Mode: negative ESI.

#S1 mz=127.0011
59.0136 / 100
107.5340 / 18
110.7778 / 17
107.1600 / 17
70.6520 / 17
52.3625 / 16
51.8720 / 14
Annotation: Likely formula C3H6O4 ([M+Na-2H]-, ion C3H4NaO4-). Another ion of the same compound would help confirm this. Eluted at 10.4 min. Collision energy 35.
Assigned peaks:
  59.0136 = C2H3O2- loss of CHNaO2

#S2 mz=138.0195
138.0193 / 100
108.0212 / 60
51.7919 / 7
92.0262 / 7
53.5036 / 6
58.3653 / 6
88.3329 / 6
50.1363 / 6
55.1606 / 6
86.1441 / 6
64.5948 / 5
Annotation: Tentatively 4-Nitrophenol, O=[N+]([O-])c1ccc(O)cc1 (C6H5NO3, [M-H]-). Eluted at 10.4 min. Collision energy 35.

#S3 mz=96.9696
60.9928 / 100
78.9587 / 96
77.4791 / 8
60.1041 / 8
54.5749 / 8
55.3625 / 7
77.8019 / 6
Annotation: Likely formula CH3ClO3 ([M-H]-, ion CH2ClO3-). This scan alone may not settle the call. Eluted at 10.4 min. Collision energy 35.
Structure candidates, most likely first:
  chloromethanetriol, OC(O)(O)Cl as [M-H]- (25%)
  Carbonic acid, O=C(O)O as [M+Cl]- (4%)
  something else (71%)
Assigned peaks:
  60.9928 = CHO3- loss of HCl
  78.9587 = CClO2- loss of H2O

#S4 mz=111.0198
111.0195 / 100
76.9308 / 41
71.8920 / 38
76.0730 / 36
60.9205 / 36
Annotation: Likely inorganic or metal-containing ion. Eluted at 10.4 min. Collision energy 35.

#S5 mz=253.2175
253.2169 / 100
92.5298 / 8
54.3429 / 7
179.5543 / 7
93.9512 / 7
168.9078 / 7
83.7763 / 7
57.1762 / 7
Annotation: Tentative composition C16H29O2-. This scan alone may not settle the call. Eluted at 10.4 min. Collision energy 35.

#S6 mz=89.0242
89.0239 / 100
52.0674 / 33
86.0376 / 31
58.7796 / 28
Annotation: Tentative composition C3H5O3-. This scan alone may not settle the call. Eluted at 10.5 min. Collision energy 35.

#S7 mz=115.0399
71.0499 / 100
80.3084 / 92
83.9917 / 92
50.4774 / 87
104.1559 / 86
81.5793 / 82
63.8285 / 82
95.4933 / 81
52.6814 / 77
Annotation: The ion is C5H7O3-. This scan alone may not settle the call. Some main peaks are unassigned, so the spectrum may be mixed. The spectrum may be mixed. Eluted at 10.5 min. Collision energy 35.

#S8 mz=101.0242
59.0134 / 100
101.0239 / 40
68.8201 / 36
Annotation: The ion is C4H5O3-. This scan alone may not settle the call. Eluted at 10.5 min. Collision energy 35.
Assigned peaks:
  59.0134 = C2H3O2- loss of C2H2O
  101.0239 = C4H5O3- (precursor)

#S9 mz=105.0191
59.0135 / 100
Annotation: The ion is C3H5O4-. This scan alone may not settle the call. Eluted at 10.5 min. Collision energy 35.
Assigned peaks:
  59.0135 = C2H3O2- loss of CH2O2

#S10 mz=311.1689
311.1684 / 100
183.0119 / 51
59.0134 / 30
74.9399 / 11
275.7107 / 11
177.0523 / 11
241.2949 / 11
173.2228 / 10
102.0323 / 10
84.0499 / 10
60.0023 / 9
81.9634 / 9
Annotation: Likely formula C17H28O3S ([M-H]-, ion C17H27O3S-). This scan alone may not settle the call. The spectrum may be mixed. Eluted at 10.5 min. Collision energy 35.
Assigned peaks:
  59.0134 = C2H3O2-
  183.0119 = C8H7O3S-
  311.1684 = C17H27O3S- (precursor)

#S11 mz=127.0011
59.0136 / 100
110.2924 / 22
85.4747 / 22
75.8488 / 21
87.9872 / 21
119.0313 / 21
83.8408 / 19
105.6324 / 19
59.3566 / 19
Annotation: Tentative composition C3H4NaO4-. Another ion of the same compound would help confirm this. Some main peaks are unassigned, so the spectrum may be mixed. Eluted at 10.5 min. Collision energy 35.

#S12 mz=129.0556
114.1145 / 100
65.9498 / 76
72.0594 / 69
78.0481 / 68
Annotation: The ion is C6H9O3-. This scan alone may not settle the call. Some main peaks are unassigned, so the spectrum may be mixed. Eluted at 10.5 min. Collision energy 35.

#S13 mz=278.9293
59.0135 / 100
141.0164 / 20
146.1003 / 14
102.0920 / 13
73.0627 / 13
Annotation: Reads as salt cluster ion (C4H6O8ClNaK-). Eluted at 10.5 min. Collision energy 35.

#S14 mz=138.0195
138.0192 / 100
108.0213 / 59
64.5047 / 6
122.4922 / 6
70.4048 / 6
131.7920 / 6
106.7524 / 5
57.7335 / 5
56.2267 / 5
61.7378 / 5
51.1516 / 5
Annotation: The ion is C6H4NO3-. This scan alone may not settle the call. Eluted at 10.5 min. Collision energy 35.

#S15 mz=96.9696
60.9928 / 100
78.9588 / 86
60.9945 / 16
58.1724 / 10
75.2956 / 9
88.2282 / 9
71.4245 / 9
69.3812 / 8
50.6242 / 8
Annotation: Likely formula CH3ClO3 ([M-H]-, ion CH2ClO3-). This scan alone may not settle the call. Eluted at 10.5 min. Collision energy 35.
Structure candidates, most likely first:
  chloromethanetriol, OC(O)(O)Cl as [M-H]- (25%)
  Carbonic acid, O=C(O)O as [M+Cl]- (4%)
  something else (71%)
Assigned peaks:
  60.9928 = CHO3- loss of HCl
  78.9588 = CClO2- loss of H2O

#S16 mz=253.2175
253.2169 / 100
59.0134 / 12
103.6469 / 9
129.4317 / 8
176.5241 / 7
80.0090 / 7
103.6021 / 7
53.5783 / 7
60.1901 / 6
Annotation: Tentative composition C16H29O2-. This scan alone may not settle the call. Eluted at 10.5 min. Collision energy 35.

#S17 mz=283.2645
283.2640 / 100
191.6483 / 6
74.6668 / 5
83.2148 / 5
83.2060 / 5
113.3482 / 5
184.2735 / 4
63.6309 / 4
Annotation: Tentative composition C18H35O2-. This scan alone may not settle the call. Eluted at 10.5 min. Collision energy 35.

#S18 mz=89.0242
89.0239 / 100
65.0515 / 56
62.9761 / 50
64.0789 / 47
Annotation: Tentative composition C3H5O3-. This scan alone may not settle the call. Some main peaks are unassigned, so the spectrum may be mixed. Eluted at 10.5 min. Collision energy 35.

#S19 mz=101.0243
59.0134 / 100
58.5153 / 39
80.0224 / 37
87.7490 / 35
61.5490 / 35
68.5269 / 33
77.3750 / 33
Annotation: The ion is C4H5O3-. This scan alone may not settle the call. Some main peaks are unassigned, so the spectrum may be mixed. Eluted at 10.6 min. Collision energy 35.

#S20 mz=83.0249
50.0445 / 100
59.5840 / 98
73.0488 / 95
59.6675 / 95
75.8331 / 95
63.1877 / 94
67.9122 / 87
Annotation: Tentative composition C3H3N2O-. This scan alone may not settle the call. Some main peaks are unassigned, so the spectrum may be mixed. Eluted at 10.6 min. Collision energy 35.

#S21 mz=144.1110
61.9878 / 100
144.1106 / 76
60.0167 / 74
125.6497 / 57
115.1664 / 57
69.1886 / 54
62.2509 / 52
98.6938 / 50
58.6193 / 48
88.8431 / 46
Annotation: Tentative composition C8H15O2-. The selected precursor is its M+1 isotope peak. Eluted at 10.6 min. Collision energy 35.

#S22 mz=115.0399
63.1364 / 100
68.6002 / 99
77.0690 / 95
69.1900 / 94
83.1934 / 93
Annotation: Tentative composition C5H7O3-. This scan alone may not settle the call. Some main peaks are unassigned, so the spectrum may be mixed. The spectrum may be mixed. Eluted at 10.6 min. Collision energy 35.

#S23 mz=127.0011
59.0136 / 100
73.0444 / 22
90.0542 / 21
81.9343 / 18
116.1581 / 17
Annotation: Tentative composition C3H4NaO4-. Another ion of the same compound would help confirm this. Eluted at 10.6 min. Collision energy 35.
Assigned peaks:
  59.0136 = C2H3O2- loss of CHNaO2

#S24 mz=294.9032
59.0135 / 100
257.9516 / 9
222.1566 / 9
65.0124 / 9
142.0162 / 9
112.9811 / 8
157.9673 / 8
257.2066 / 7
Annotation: Reads as salt cluster ion (C4H6O8ClK2-). This scan alone may not settle the call. Eluted at 10.6 min. Collision energy 35.

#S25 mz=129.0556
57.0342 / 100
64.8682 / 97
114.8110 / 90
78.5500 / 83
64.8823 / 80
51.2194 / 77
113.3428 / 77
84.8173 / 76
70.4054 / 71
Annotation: Tentative composition C6H9O3-. This scan alone may not settle the call. Some main peaks are unassigned, so the spectrum may be mixed. Eluted at 10.6 min. Collision energy 35.

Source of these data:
Organism: Vibrio cholerae
Instrument: Thermo Fusion Orbitrap
Study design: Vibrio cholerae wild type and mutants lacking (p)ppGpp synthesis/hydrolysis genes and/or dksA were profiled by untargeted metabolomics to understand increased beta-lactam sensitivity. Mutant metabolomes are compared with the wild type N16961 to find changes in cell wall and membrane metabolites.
Strain: N16961 background
Material: bacterial cells
Method: hilic neg
Sample: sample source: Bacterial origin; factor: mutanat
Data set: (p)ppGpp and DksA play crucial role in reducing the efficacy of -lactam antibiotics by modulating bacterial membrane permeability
